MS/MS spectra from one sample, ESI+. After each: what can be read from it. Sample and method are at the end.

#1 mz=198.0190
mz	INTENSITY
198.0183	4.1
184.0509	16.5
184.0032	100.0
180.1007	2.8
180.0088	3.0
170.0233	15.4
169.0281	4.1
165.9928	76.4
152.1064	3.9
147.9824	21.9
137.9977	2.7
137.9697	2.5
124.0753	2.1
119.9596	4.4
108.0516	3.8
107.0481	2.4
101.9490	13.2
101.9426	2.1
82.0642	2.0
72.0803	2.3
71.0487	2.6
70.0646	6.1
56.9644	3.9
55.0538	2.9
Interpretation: Likely calcium adduct ion: CaC7H10O4+. Retention time: 8.5 min.

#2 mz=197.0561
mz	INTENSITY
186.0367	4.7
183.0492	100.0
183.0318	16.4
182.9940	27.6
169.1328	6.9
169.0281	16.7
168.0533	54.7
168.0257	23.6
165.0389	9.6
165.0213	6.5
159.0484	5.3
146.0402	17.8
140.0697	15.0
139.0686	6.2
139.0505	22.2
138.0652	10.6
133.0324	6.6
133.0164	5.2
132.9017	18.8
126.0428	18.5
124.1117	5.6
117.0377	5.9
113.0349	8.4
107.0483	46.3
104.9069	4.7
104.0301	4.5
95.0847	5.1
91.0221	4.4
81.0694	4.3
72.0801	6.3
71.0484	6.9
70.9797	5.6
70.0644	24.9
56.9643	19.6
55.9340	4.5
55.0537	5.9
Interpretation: By mass alone: 107.0483 C7H7O+, 71.0484 C4H7O+, 70.0644 C4H8N+, 55.0537 C4H7+. Commonly read as 70.0644 (proline immonium), though other structures fit. Retention time: 8.5 min.

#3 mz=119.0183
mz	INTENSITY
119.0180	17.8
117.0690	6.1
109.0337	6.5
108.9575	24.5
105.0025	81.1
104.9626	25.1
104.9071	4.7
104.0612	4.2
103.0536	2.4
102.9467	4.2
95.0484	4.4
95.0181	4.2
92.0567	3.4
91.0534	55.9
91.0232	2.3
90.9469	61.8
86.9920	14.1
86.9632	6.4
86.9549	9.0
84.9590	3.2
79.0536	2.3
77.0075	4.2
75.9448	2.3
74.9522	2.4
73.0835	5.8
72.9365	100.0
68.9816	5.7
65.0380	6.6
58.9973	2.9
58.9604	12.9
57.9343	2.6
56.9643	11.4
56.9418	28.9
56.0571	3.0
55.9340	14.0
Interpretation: Likely magnesium adduct ion: MgC2H7O4+. Retention time: 8.5 min.

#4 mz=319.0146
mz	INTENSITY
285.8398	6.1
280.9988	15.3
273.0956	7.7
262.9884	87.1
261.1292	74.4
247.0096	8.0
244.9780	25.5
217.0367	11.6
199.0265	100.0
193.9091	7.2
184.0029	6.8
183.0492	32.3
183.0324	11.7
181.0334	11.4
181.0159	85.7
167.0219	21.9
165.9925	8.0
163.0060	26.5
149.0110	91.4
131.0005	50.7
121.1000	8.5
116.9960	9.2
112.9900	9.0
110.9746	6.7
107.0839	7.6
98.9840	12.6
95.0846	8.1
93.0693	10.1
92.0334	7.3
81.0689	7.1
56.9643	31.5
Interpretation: Likely metal adduct ion. Retention time: 8.5 min.

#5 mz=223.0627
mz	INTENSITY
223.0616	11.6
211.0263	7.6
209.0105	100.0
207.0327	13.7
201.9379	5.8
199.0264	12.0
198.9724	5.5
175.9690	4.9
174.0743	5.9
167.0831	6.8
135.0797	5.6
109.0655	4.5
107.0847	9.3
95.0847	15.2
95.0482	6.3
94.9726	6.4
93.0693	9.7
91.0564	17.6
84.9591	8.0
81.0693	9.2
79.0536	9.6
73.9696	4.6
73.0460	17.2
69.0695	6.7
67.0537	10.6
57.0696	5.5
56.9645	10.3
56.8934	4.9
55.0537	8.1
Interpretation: By mass alone: 135.0797 C9H11O+, 107.0847 C8H11+, 95.0847 C7H11+, 95.0482 C6H7O+, 93.0693 C7H9+, 81.0693 C6H9+, 79.0536 C6H7+, 69.0695 C5H9+, 67.0537 C5H7+, 57.0696 C4H9+, 55.0537 C4H7+. Retention time: 8.5 min.

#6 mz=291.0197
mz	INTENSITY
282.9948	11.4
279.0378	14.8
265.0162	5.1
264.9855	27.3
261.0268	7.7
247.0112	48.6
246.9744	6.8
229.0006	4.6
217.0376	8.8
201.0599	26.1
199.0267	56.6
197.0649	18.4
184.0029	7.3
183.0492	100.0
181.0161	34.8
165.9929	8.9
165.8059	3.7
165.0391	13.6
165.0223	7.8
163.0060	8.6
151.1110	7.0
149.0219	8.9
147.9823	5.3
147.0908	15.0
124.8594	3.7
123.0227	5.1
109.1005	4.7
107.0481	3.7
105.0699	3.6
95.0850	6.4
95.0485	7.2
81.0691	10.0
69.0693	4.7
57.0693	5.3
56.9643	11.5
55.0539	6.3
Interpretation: Likely metal adduct ion. This scan alone may not settle the call. Retention time: 8.5 min.

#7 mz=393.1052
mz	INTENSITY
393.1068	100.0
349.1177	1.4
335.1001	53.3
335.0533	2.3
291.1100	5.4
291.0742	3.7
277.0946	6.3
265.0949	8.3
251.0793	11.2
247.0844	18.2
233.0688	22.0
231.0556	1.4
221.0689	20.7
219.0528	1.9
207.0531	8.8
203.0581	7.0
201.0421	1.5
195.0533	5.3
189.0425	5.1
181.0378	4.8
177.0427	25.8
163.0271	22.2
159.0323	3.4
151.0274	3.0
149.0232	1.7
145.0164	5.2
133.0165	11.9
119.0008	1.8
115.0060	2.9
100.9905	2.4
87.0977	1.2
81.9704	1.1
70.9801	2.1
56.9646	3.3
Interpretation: Tentative formulas, best first: C13H21N4O8S+ 0.09. Retention time: 8.5 min.

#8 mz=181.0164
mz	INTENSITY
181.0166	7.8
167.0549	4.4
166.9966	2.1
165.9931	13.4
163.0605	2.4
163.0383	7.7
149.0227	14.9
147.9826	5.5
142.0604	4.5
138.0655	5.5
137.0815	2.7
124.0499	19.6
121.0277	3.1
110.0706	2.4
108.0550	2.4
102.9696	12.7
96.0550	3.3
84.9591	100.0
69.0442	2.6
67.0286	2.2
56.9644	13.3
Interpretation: Likely calcium adduct ion: CaC7H9O3+. Retention time: 8.5 min.

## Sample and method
Organism: Homo sapiens
MS platform: Orbitrap Fusion Lumos
Preparation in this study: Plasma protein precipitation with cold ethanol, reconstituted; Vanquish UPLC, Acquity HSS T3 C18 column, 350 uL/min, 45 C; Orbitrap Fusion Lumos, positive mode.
Group: suite 2 material B
Extract: cold ethanol protein precipitation
Method: C18 HSS T3, positive mode
Material: plasma (NIST RM 8231 suite)
Dataset: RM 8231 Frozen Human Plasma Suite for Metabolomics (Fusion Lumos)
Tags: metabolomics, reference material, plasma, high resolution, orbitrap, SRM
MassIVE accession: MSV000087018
